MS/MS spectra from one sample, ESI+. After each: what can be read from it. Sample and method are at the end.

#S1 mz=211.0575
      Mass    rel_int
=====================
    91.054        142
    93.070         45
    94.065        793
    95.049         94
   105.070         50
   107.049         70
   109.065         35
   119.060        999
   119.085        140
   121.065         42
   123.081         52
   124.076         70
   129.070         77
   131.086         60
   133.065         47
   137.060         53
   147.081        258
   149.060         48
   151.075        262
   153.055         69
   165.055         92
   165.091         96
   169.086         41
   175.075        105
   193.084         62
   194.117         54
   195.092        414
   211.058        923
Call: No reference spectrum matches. Formula: undetermined. Low-mass fragments fit 119.060 C7H7N2+, 95.049 C6H7O+. RT = 147 s

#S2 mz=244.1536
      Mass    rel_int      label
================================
    83.049         46   C5H7O+
    84.081         45  C5H10N+
    85.028         88  C4H5O2+
    86.060         45  C4H8NO+
    86.097        999  C5H12N+
    87.044         56  C4H7O2+
    93.070         46    C7H9+
    95.049         56   C6H7O+
   101.060         52  C5H9O2+
   107.049         46   C7H7O+
   111.044         78  C6H7O2+
   121.065         70   C8H9O+
   123.081         55  C8H11O+
   125.060         57  C7H9O2+
   135.081         69  C9H11O+
   139.076         82 C8H11O2+
   149.060         49 C9H9O2+ loss of C3H13NO2
   153.055         82
   163.076        113 C10H11O2+ loss of C2H11NO2
   167.070        285 C9H11O3+ loss of C3H11NO
   171.114         72
   181.086        141 C10H13O3+ loss of C2H9NO
   185.082         60 C9H13O4+ loss of C3H9N
   209.081        238
   213.124         55
   227.050         67
   227.092         84
Call: Tentative composition C12H22NO4+. Class: Carboxylic acids and derivatives. RT = 168 s

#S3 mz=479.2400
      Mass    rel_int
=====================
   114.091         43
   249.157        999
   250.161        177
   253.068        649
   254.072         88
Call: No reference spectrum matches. Ranked ion formulas (unconfirmed): C24H35N2O8+, score 0.10. RT = 160 s

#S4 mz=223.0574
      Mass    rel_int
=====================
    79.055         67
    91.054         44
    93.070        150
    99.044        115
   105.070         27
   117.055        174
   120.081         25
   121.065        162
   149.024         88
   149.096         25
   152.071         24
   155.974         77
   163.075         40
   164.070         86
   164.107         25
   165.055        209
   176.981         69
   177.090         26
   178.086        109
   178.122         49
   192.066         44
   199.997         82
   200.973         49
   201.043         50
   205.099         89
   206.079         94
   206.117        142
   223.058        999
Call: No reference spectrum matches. Formula: undetermined. Low-mass fragments fit 121.065 C8H9O+, 117.055 C5H9O3+, 93.070 C7H9+, 91.054 C7H7+, 79.055 C6H7+. RT = 137 s

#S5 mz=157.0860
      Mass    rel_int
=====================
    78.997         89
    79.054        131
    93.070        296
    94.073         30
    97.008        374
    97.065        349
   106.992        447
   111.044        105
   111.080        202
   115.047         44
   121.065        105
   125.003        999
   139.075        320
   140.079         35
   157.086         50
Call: Tentative composition C8H13O3+. Much of the strong signal is not assigned to this ion. RT = 154 s

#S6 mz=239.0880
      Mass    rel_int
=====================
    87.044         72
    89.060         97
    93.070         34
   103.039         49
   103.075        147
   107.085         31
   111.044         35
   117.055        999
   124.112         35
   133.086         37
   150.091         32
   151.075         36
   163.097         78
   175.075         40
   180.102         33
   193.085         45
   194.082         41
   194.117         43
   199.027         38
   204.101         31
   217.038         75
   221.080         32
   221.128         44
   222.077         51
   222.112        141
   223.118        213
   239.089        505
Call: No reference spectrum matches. Ranked ion formulas (unconfirmed): C7H15N2O7+, score 0.30. Low-mass fragments fit 117.055 C5H9O3+, 89.060 C4H9O2+, 87.044 C4H7O2+. RT = 172 s

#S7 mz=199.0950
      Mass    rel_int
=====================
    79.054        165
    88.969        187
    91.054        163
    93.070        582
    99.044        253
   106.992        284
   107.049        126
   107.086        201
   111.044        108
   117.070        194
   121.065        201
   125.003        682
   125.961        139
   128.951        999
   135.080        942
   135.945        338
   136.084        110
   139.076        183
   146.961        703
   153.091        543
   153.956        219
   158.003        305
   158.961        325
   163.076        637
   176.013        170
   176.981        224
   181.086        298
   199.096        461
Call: C10H15O4+; most likely C10H14O4 as [M+H]+. No structure assigned. RT = 146 s

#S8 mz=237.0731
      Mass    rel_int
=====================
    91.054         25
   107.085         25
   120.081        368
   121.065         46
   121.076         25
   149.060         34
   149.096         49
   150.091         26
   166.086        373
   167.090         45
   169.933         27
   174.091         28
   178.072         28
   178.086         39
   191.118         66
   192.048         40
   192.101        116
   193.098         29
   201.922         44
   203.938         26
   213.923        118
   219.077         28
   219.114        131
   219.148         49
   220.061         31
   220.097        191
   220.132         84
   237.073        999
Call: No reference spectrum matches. Formula: undetermined. Low-mass fragments fit 121.076 C7H9N2+, 107.085 C8H11+, 91.054 C7H7+. RT = 153 s

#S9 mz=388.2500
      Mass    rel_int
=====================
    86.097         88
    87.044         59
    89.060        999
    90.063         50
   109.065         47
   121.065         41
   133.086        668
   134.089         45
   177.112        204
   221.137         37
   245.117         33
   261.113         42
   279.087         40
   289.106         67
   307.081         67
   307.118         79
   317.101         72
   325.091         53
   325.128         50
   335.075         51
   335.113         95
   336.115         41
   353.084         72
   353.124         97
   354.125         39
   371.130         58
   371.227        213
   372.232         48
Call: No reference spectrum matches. Ranked ion formulas (unconfirmed): C20H38NO4S+, score 0.54. Assuming C20H38NO4S+: main product ions: 371.227 C20H35O4S+, 121.065 C8H9O+, 109.065 C7H9O+, 87.044 C4H7O2+, 86.097 C5H12N+. RT = 171 s

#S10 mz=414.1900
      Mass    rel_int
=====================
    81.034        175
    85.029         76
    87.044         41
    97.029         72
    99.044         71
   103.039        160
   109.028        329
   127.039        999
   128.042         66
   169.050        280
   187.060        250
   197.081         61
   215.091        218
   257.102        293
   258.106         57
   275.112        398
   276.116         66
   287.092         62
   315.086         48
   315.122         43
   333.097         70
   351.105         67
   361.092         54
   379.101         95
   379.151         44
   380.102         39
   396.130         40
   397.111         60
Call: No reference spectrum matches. Formula: undetermined. Low-mass fragments fit 103.039 C4H7O3+, 99.044 C5H7O2+, 97.029 C5H5O2+, 85.029 C4H5O2+, 81.034 C5H5O+. RT = 153 s

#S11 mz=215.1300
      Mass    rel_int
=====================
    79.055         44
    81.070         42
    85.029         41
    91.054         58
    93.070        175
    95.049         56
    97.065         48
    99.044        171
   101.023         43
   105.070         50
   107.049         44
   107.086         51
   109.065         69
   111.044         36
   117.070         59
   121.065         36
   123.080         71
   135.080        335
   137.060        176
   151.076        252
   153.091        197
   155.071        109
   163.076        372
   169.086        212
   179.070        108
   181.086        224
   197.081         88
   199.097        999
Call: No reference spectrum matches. Formula: undetermined. Low-mass fragments fit 155.071 C8H11O3+, 107.086 C8H11+, 93.070 C7H9+. RT = 173 s

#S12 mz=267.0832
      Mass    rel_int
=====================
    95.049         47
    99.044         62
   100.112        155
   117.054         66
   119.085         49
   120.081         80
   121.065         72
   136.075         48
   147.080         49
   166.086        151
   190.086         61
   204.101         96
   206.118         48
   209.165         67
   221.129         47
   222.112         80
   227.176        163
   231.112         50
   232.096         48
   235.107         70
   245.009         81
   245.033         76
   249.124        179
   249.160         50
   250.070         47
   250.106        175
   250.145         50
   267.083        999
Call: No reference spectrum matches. Formula: undetermined. Low-mass fragments fit 120.081 C8H10N+, 117.054 C5H9O3+. RT = 154 s

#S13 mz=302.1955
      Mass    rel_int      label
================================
    81.070         72    C6H9+
    84.081         40  C5H10N+
    86.097         62  C5H12N+
   102.091        999 C5H12NO+
   103.095         64
   123.117        257   C9H15+
   124.120         30
   128.107         37
   185.165         42
   302.197        628 C15H28NO5+ precursor
Call: [M+H]+ of C15H27NO5; best candidate, uncertain: CC1(C)CC(OC(=O)CCC(=O)O)CC(C)(C)N1CCO. RT = 141 s.
Possible structures for C15H27NO5 [M+H]+ (probability): CC1(C)CC(OC(=O)CCC(=O)O)CC(C)(C)N1CCO, p=65% | CC1(C)CC(O)CC(C)(C)N1CCOC(=O)CCC(=O)O, p=5% | CCON1C(C)(C)CC(OC(=O)CCC(=O)O)CC1(C)C, p=4% | CC(O)N1C(C)(C)CC(OC(=O)CCC(=O)O)CC1(C)C, p=3% | not listed, p=23%

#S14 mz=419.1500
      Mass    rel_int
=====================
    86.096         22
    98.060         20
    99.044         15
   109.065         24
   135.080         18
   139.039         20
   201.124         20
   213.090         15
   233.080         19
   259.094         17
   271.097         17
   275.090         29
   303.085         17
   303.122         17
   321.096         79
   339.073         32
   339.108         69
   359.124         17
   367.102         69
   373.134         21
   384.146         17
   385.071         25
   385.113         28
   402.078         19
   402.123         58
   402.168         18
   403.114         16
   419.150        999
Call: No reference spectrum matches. Formula: undetermined. Precursor loses NH3 to 402.123. Low-mass fragments fit 109.065 C7H9O+, 86.096 C5H12N+. RT = 133 s

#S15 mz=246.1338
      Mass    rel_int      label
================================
    85.029        999  C4H5O2+
    85.065         74   C5H9O+
    86.097         88  C5H12N+
    95.049         99   C6H7O+
    97.029         31
    97.065         30
    99.044        121  C5H7O2+
   109.064         52   C7H9O+
   111.044         74  C6H7O2+
   112.076         52 C6H10NO+
   114.091         55 C6H12NO+
   124.087        429
   125.060         68  C7H9O2+
   130.087         89 C6H12NO2+
   137.060        108  C8H9O2+
   151.076        243 C9H11O2+ loss of C2H9NO3
   153.055         31
   165.055        109 C9H9O3+ loss of C2H11NO2
   165.091         57 C10H13O2+ loss of CH7NO3
   169.086         33
   183.066        101 C9H11O4+ loss of C2H9NO
   187.096        187 C9H15O4+ loss of C2H5NO
   193.086        108 C11H13O3+ loss of 2 H2O + NH3
   211.061         57
   211.096        216 C11H15O4+ loss of H2O + NH3
   229.105         55
   229.133         84
   229.163         60
Call: Tentative composition C11H20NO5+. RT = 137 s

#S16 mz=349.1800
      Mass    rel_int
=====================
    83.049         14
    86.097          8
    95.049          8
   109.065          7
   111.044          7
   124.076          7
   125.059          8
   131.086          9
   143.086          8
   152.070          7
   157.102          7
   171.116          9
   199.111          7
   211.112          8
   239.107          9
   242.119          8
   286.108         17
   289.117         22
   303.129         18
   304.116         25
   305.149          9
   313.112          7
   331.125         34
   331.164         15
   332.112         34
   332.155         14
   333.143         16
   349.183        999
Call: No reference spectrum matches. Formula: undetermined. Precursor loses NH3 to 332.155. Low-mass fragments fit 171.116 C13H15+, 157.102 C12H13+, 143.086 C11H11+, 131.086 C10H11+, 111.044 C6H7O2+, 86.097 C5H12N+. RT = 175 s

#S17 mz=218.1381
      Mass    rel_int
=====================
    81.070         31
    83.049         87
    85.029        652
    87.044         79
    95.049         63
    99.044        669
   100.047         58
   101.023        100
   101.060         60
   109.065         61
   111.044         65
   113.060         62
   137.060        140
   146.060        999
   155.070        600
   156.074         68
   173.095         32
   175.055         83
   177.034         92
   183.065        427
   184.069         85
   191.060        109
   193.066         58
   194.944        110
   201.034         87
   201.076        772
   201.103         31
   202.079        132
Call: Tentative composition C10H20NO4+. This scan alone may not settle the call. RT = 135 s

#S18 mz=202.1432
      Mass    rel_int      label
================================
    79.055        160    C6H7+
    83.049        160   C5H7O+
    84.045        112  C4H6NO+
    85.029        263  C4H5O2+
    93.070        174    C7H9+
    95.049        115   C6H7O+
    97.065        278   C6H9O+
   107.049        311 C7H7O+ loss of C3H13NO2
   110.060        139 C6H8NO+ loss of C4H12O2
   111.044        331 C6H7O2+ loss of C4H13NO
   111.080        165 C7H11O+ loss of C3H9NO2
   121.065        525 C8H9O+ loss of C2H11NO2
   125.060        489 C7H9O2+ loss of C3H11NO
   128.071        279 C6H10NO2+ loss of C4H10O
   135.044        122
   139.075        994 C8H11O2+ loss of C2H9NO
   141.022        172
   142.087        161 C7H12NO2+ loss of C3H8O
   143.071        136 C7H11O3+ loss of C3H9N
   149.060        626
   152.071        106
   153.055        167
   159.033        327
   167.071        549
   170.082        136
   185.013        519
   185.081        999
   186.085        122
Call: Tentative composition C10H20NO3+. RT = 141 s

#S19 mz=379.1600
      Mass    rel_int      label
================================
    81.034        999   C5H5O+
    83.049        274   C5H7O+
    85.029        136  C4H5O2+
    87.044        272  C4H7O2+
    89.060        188  C4H9O2+
    97.028        154  C5H5O2+
    99.044        288  C5H7O2+
   109.028        857  C6H5O2+
   111.044        124  C6H7O2+
   115.039        218  C5H7O3+
   127.039        655  C6H7O3+
   152.070        132
   187.060        189 C8H11O5+
   202.108        159
   257.102        216 C12H17O6+
   283.175        285
   315.127        135 C11H23O10+ loss of C5H4
   316.117        124
   320.120        153
   334.135        162
   335.120        141
   343.124        130
   344.117        179
   361.097        205
   361.138        267
   362.089        149
   362.127        469
   363.117        146
Call: Tentative composition C16H27O10+. RT = 155 s

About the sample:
Source given for the study: environmental samples
Instrument: Q Exactive
Preparation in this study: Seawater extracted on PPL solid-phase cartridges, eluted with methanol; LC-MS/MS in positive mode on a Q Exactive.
Material: seawater dissolved organic matter
Method: positive mode
Extract: PPL solid-phase extraction
Title: Marine DOM Hawaii K-Bay Survey
Keywords: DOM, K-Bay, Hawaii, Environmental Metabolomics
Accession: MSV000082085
